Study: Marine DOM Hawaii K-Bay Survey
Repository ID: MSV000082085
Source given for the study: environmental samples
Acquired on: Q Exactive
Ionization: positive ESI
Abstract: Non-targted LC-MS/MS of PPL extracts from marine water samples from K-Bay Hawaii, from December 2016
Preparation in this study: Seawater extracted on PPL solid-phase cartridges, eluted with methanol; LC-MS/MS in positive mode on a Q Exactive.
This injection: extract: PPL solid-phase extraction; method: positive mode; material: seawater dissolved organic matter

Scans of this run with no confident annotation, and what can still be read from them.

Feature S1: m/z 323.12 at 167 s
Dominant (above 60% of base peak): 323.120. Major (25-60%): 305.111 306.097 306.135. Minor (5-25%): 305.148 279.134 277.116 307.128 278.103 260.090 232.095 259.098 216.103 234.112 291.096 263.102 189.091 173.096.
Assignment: Likely metal adduct ion. (p = 0.56)

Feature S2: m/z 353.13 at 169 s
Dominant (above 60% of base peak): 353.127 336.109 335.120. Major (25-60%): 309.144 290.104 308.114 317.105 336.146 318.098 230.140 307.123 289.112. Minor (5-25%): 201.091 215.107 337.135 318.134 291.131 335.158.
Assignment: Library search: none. Formula: undetermined.

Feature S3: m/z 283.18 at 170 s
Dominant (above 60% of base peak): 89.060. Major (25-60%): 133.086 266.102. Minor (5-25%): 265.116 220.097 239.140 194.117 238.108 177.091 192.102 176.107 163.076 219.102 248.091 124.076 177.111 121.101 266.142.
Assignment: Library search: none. Formula: undetermined. Fragments with one fitting formula: 121.101 C9H13+, 89.060 C4H9O2+.
